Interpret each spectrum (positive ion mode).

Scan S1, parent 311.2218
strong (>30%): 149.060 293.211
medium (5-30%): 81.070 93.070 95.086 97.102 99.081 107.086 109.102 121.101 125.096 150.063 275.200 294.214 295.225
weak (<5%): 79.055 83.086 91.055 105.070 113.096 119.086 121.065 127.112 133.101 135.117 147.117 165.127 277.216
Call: Ion C18H31O4+, likely [M+H]+ of C18H30O4; structure open. Confidence 0.84. Observed at 308 s.
Annotated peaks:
81.070: C6H9+
83.086: C6H11+
93.070: C7H9+
95.086: C7H11+
97.102: C7H13+
99.081: C6H11O+
107.086: C8H11+
109.102: C8H13+
121.101: C9H13+
125.096: C8H13O+
127.112: C8H15O+
149.060: C9H9O2+
275.200: C18H27O2+ (2 H2O lost)
293.211: C18H29O3+ (H2O lost)

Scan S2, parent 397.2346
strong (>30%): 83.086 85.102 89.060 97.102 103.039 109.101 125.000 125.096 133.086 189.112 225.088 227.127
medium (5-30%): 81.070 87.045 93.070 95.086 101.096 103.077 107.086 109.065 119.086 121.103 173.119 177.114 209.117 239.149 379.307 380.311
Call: Ranked ion formulas (unconfirmed): C18H38O7P+ 0.52. If right, neutral C18H37O7P, [M+H]+. If C18H38O7P+: main product ions: 225.088 C8H18O5P+, 209.117 C12H17O3+, 189.112 C9H17O4+, 133.086 C6H13O3+, 125.096 C8H13O+, 125.000 C2H6O4P+, 119.086 C9H11+, 109.101 C8H13+, 109.065 C7H9O+, 107.086 C8H11+, 103.039 C4H7O3+, 101.096 C6H13O+, 97.102 C7H13+, 95.086 C7H11+, 93.070 C7H9+, 89.060 C4H9O2+, 85.102 C6H13+, 83.086 C6H11+, 81.070 C6H9+. Observed at 307 s.

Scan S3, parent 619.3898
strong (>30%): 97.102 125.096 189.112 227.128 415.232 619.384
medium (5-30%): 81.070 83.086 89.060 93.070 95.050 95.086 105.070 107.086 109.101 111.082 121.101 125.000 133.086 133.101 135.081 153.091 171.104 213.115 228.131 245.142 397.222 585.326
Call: Low-mass fragments fit 135.081 C9H11O+, 133.101 C10H13+, 133.086 C6H13O3+, 125.096 C8H13O+, 121.101 C9H13+, 109.101 C8H13+, 107.086 C8H11+, 105.070 C8H9+, 97.102 C7H13+, 95.086 C7H11+, 95.050 C6H7O+, 93.070 C7H9+, 89.060 C4H9O2+, 83.086 C6H11+, 81.070 C6H9+. Observed at 307 s.

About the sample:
Listed for the study as a whole: Homo sapiens, environmental samples
MS platform: Orbitrap (Q-Exactive)
Study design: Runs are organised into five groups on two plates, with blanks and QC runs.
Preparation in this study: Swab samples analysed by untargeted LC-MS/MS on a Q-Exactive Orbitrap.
Run details: material: swab
